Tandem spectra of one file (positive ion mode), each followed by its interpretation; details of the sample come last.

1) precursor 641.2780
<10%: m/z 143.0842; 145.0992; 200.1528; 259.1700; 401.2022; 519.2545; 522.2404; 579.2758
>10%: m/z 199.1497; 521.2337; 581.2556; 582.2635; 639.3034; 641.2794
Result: Tentative composition C29H46NaO14+. This scan alone may not settle the call. Retention time: 312 s.

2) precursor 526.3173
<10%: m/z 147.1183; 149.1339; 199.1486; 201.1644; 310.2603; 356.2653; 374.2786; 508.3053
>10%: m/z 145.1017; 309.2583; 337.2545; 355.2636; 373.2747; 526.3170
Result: Ion C31H44NO6+, likely [M+H]+ of C31H43NO6; structure open. This scan alone may not settle the call. Retention time: 313 s.
Peaks: 145.1017 C11H13+ | 199.1486 C15H19+ | 201.1644 C15H21+ | 309.2583 C23H33+ | 337.2545 C24H33O+ | 355.2636 C24H35O2+ | 373.2747 C24H37O3+ | 508.3053 C31H42NO5+ | 526.3170 precursor

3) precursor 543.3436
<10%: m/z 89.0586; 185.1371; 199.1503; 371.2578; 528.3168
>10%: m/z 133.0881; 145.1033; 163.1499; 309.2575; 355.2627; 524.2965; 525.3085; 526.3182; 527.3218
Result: Tentative composition C31H47N2O6+. Retention time: 313 s.
Peaks: 309.2575 C23H33+ | 355.2627 C24H35O2+ | 371.2578 C24H35O3+ | 525.3085 C31H43NO6+• | 526.3182 C31H44NO6+

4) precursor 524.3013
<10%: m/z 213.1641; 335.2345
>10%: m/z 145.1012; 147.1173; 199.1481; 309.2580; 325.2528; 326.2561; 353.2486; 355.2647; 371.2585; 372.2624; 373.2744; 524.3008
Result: Small ions: 147.1173 C11H15+, 145.1012 C11H13+. No confident formula. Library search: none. Retention time: 313 s.

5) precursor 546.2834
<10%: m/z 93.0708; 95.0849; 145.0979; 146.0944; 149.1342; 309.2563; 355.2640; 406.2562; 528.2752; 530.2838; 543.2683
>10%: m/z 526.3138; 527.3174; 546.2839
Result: Losses from the precursor: H2O to 528.2752. Small ions: 95.0849 C7H11+, 93.0708 C7H9+. No confident formula. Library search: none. Retention time: 314 s.

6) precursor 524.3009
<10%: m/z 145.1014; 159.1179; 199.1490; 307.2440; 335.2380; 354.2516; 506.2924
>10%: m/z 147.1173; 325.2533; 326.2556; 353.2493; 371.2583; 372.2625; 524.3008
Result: Losses from the precursor: H2O to 506.2924. Small ions: 159.1179 C12H15+, 147.1173 C11H15+, 145.1014 C11H13+. No confident formula. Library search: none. Retention time: 314 s.

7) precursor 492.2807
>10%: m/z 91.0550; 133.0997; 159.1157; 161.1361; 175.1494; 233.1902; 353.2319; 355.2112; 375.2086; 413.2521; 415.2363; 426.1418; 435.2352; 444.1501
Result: The ion is C23H42NO10+. This scan alone may not settle the call. Retention time: 315 s.

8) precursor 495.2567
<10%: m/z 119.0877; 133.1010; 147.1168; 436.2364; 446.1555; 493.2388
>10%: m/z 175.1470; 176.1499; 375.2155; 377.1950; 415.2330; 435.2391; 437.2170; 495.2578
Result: Tentative composition C24H40NaO9+. Retention time: 316 s.

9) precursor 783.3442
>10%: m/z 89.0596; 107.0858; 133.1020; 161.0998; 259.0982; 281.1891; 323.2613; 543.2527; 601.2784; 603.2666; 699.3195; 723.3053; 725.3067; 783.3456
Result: Tentative composition C36H56NaO17+. This scan alone may not settle the call. Retention time: 316 s.

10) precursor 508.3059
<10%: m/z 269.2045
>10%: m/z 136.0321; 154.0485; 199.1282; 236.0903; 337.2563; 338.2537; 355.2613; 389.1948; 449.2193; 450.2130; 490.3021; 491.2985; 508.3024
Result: No confident formula. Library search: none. Retention time: 317 s.

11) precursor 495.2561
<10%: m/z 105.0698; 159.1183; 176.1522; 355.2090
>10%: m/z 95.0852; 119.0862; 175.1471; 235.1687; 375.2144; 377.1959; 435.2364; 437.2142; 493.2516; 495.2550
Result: Tentative composition C24H40NaO9+. This scan alone may not settle the call. Retention time: 317 s.
Peaks: 95.0852 C7H11+ | 105.0698 C8H9+ | 119.0862 C9H11+ | 235.1687 C15H23O2+ | 355.2090 C17H32NaO6+ | 375.2144 C20H32NaO5+ | 435.2364 C22H36NaO7+ | 437.2142 C21H34NaO8+

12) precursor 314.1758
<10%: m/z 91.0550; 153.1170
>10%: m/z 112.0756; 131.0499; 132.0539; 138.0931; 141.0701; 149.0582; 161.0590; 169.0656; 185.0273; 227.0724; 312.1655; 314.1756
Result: Tentative composition C19H24NO3+. Retention time: 319 s.

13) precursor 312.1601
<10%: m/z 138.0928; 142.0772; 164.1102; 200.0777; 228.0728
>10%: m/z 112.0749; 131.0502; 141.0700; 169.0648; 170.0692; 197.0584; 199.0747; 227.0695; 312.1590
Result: Likely Piperettine, O=C(C=CC=CC=Cc1ccc2c(c1)OCO2)N1CCCCC1 (C19H21NO3, [M+H]+). Retention time: 320 s.
Structure candidates for C19H21NO3 [M+H]+, most likely first: 71% Piperettine, O=C(C=CC=CC=Cc1ccc2c(c1)OCO2)N1CCCCC1 | 29% other
Peaks: 112.0749 C6H10NO+ (*C(=O)N1CCCCC1) | 131.0502 C9H7O+ | 141.0700 C11H9+ | 169.0648 C12H9O+ | 227.0695 C14H11O3+ (*C(=O)C=CC=CC=Cc1ccc2c(c1)OCO2) | 312.1590 precursor

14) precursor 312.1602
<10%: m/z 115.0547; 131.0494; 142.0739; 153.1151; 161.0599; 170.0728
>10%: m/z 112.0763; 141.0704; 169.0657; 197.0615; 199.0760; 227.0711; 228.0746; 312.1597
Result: Likely Piperettine, O=C(C=CC=CC=Cc1ccc2c(c1)OCO2)N1CCCCC1 (C19H21NO3, [M+H]+). Retention time: 321 s.
Structure candidates for C19H21NO3 [M+H]+, most likely first: 71% Piperettine, O=C(C=CC=CC=Cc1ccc2c(c1)OCO2)N1CCCCC1 | 29% other
Peaks: 112.0763 C6H10NO+ (*C(=O)N1CCCCC1) | 115.0547 C9H7+ | 131.0494 C9H7O+ | 141.0704 C11H9+ | 161.0599 C10H9O2+ | 169.0657 C12H9O+ | 199.0760 C13H11O2+ (*C=CC=CC=Cc1ccc2c(c1)OCO2) | 227.0711 C14H11O3+ (*C(=O)C=CC=CC=Cc1ccc2c(c1)OCO2) | 312.1597 precursor

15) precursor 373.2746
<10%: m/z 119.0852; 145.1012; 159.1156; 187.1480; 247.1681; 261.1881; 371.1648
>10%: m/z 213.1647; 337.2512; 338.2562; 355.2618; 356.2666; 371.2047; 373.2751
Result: The ion is C24H37O3+. This scan alone may not settle the call. Retention time: 321 s.

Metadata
Source: Homo sapiens
MS platform: maXis impact HD
Material: stool (fecal swab)
Extract: 90% ethanol-water
Method: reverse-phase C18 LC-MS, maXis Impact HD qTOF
Title: American Gut Phase 1 - Metabolomics
